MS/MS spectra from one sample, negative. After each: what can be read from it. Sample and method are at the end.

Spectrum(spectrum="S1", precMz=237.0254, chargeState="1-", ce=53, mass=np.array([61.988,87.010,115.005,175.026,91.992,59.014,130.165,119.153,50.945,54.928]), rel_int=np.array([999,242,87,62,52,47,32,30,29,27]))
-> Composition C7H9O9-; not identified further. Another ion of the same compound would help confirm this. Some main peaks are unassigned, so the spectrum may be mixed. Elutes at 7.5 min.

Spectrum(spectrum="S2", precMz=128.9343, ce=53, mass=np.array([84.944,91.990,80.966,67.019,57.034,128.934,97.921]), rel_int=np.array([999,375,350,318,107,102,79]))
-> Reads as inorganic or metal-containing ion. Estimated probability 0.80. The spectrum may be mixed. Elutes at 7.5 min.

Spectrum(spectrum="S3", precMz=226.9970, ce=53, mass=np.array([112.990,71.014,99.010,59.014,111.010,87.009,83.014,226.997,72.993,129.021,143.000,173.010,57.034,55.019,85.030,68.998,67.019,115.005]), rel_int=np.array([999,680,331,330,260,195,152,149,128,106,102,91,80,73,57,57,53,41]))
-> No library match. No confident formula. Mass differences fit H3PO4 to 129.021. By mass alone: 72.993 C2HO3-, 71.014 C3H3O2-, 67.019 C4H3O-, 59.014 C2H3O2-, 57.034 C3H5O-, 55.019 C3H3O-. Elutes at 7.5 min.

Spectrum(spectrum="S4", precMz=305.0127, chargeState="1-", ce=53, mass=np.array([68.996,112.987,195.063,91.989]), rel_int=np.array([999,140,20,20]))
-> Ion C8H8F3O9-, likely [M+CF3COO]- of C6H8O7; structure open. Another ion of the same compound would help confirm this. Estimated probability 0.71. Elutes at 7.6 min.
Annotated peaks: 68.996 = CF3-

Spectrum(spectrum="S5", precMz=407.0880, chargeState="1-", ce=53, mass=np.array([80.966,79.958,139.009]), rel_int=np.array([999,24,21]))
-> Reads as inorganic or metal-containing ion. Estimated probability 0.80. Elutes at 7.4 min.

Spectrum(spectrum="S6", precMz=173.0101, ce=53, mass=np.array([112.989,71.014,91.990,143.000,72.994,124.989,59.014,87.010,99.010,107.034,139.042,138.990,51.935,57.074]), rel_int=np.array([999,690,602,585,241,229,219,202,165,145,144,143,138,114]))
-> Composition C6H5O6-; not identified further. Elutes at 7.6 min.

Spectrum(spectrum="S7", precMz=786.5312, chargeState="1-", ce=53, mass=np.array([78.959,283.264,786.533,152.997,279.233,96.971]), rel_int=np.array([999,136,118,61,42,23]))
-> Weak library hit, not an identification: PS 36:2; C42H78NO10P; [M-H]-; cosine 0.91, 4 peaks. No confident formula. Elutes at 7.4 min.

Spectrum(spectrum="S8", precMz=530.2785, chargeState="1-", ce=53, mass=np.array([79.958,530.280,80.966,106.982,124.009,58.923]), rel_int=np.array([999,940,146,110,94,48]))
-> Ion C26H44NO8S-, likely [M-H]- of C26H45NO8S; structure open. Class: Steroids and steroid derivatives. Estimated probability 0.83. Elutes at 7.6 min.
Annotated peaks: 80.966 = HO3S- | 530.280 = precursor

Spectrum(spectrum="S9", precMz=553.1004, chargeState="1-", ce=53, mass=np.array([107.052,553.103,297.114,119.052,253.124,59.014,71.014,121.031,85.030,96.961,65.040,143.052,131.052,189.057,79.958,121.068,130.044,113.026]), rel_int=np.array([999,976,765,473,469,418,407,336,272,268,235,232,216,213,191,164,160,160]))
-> Ion C24H25O13S-, likely [M-H]- of C24H26O13S; structure open. Estimated probability 0.74. Elutes at 7.4 min.
Annotated peaks: 59.014 = C2H3O2- | 65.040 = C5H5- | 71.014 = C3H3O2- | 85.030 = C4H5O2- | 189.057 = C11H9O3- | 253.124 = C17H17O2- | 297.114 = C18H17O4- | 553.103 = precursor

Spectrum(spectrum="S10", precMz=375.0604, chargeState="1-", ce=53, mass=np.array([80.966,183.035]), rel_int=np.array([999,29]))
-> Best ion formula, uncertain: C11H19O12S-. A better scan would help confirm this. Estimated probability 0.69. Elutes at 7.5 min.
Annotated peaks: 80.966 = HO3S-

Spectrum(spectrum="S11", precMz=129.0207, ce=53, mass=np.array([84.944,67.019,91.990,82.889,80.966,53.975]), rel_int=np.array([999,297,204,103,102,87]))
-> Reads as inorganic or metal-containing ion. A better scan would help confirm this. Estimated probability 0.78. Elutes at 7.6 min.

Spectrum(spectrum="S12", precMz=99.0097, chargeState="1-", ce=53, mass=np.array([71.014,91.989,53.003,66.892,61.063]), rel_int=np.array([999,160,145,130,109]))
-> Best ion formula, uncertain: C4H3O3-. Estimated probability 0.82. Elutes at 7.6 min.
Annotated peaks: 53.003 = C3HO- (loss of CH2O2) | 71.014 = C3H3O2- (loss of CO)

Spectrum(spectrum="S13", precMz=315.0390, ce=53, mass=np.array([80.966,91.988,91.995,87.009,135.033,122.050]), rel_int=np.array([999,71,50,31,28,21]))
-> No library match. Formula candidates: C9H15O10S-, score 0.22. Elutes at 7.4 min.

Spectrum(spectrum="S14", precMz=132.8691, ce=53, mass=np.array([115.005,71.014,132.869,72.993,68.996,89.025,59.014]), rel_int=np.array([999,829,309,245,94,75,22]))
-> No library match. No confident formula. The spectrum may be mixed. Elutes at 7.6 min.

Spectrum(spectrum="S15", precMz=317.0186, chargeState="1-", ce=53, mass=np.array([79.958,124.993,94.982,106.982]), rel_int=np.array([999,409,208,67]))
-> Reads as inorganic or metal-containing ion. Estimated probability 0.80. Elutes at 7.6 min.

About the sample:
Acquired on: Thermo Q Exactive Orbitrap
Run type: pooled QC
Run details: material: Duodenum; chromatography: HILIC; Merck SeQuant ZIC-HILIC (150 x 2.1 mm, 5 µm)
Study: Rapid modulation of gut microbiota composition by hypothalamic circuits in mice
